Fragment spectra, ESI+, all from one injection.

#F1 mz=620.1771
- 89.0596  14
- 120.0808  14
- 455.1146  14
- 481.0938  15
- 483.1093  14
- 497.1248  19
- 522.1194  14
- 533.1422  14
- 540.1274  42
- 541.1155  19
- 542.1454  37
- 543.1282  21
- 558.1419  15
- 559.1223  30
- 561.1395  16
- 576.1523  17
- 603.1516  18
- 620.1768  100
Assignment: Tentative composition C32H30NO12+. tR 228 s.
Fragment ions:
  89.0596 C4H9O2+
  120.0808 C8H10N+
  455.1146 C27H19O7+ (loss of C5H11NO5)
  483.1093 C28H19O8+ (loss of C4H11NO4)
  497.1248 C29H21O8+ (loss of C3H9NO4)
  522.1194 C30H20NO8+ (loss of C2H10O4)
  533.1422 C29H25O10+ (loss of C3H5NO2)
  540.1274 C30H22NO9+ (loss of C2H8O3)
  541.1155 C30H21O10+ (loss of C2H9NO2)
  542.1454 C30H24NO9+ (loss of C2H6O3)
  543.1282 C30H23O10+ (loss of C2H7NO2)
  558.1419 C30H24NO10+ (loss of C2H6O2)
  559.1223 C30H23O11+ (loss of C2H7NO)
  561.1395 C30H25O11+ (loss of C2H5NO)
  576.1523 C30H26NO11+ (loss of C2H4O)
  603.1516 C32H27O12+ (loss of NH3)
  620.1768 C32H30NO12+ precursor

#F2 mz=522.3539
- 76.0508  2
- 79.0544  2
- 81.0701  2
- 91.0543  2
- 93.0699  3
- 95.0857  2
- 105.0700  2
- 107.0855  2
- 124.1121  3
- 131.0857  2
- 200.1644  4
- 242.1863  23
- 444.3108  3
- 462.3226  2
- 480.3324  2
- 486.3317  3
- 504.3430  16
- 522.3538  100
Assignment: Likely formula C28H47N3O6 ([M+H]+, ion C28H48N3O6+). tR 228 s.
Fragment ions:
  79.0544 C6H7+
  81.0701 C6H9+
  91.0543 C7H7+
  93.0699 C7H9+
  95.0857 C7H11+
  105.0700 C8H9+
  107.0855 C8H11+
  124.1121 C8H14N+
  131.0857 C10H11+
  200.1644 C11H22NO2+
  242.1863 C12H24N3O2+
  444.3108 C27H42NO4+ (loss of CH6N2O2)
  462.3226 C27H44NO5+ (loss of CH4N2O)
  480.3324 C27H46NO6+ (loss of CH2N2)
  486.3317 C28H44N3O4+ (loss of 2 H2O)
  504.3430 C28H46N3O5+ (loss of H2O)
  522.3538 C28H48N3O6+ precursor

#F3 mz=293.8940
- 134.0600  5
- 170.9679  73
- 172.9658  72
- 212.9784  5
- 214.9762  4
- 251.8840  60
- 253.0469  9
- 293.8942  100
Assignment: Reads as inorganic or metal-containing ion. tR 228 s.

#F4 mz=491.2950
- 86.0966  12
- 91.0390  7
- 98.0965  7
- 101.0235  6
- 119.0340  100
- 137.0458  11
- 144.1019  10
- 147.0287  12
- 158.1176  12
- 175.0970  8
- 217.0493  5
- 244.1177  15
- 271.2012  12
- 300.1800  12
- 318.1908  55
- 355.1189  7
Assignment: Candidate ion formulas, none certain: C23H43N2O9+, score 0.38. Low-mass fragments fit 101.0235 C4H5O3+, 98.0965 C6H12N+, 91.0390 C3H7O3+, 86.0966 C5H12N+. tR 229 s.

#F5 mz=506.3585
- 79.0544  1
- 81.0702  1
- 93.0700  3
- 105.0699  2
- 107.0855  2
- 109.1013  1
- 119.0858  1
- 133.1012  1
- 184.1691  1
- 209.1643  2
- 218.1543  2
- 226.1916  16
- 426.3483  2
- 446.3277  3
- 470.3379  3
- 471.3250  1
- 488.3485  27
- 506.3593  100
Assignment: Tentative composition C28H48N3O5+. tR 229 s.
Fragment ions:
  79.0544 C6H7+
  81.0702 C6H9+
  93.0700 C7H9+
  105.0699 C8H9+
  107.0855 C8H11+
  109.1013 C8H13+
  119.0858 C9H11+
  133.1012 C10H13+
  184.1691 C11H22NO+
  209.1643 C12H21N2O+
  218.1543 C14H20NO+
  226.1916 C12H24N3O+
  426.3483 C27H44N3O+ (loss of CH4O4)
  446.3277 C27H44NO4+ (loss of CH4N2O)
  470.3379 C28H44N3O3+ (loss of 2 H2O)
  488.3485 C28H46N3O4+ (loss of H2O)
  506.3593 C28H48N3O5+ precursor

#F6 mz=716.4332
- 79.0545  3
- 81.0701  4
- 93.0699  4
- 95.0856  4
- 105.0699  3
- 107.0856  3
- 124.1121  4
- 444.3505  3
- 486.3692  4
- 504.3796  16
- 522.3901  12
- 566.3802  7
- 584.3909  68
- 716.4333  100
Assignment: Candidate ion formulas, none certain: C35H62N3O12+, score 0.14. Mass differences fit C5H8O4 to 584.3909. Low-mass fragments fit 124.1121 C8H14N+, 95.0856 C7H11+, 93.0699 C7H9+, 81.0701 C6H9+. tR 230 s.

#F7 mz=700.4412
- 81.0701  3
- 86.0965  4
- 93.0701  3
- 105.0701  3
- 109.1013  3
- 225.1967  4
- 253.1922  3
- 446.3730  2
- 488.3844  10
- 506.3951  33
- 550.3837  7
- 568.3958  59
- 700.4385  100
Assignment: Low-mass fragments fit 93.0701 C7H9+, 86.0965 C5H12N+. tR 231 s.

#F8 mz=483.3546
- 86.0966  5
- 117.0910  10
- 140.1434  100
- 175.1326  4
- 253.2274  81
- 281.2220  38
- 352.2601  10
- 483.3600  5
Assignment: Tentative composition C24H51O9+. This scan alone may not settle the call. Some main peaks are unassigned, so the spectrum may be mixed. tR 232 s.

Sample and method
Organism or sample type: Amycolatopsis
MS platform: Q-Exactive
Study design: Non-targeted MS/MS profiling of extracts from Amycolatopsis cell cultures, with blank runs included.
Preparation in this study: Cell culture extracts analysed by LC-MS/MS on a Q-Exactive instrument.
Run details: material: cell culture extract; method: Q-Exactive LC-MS/MS
Study: Amycolatopsis Extracts
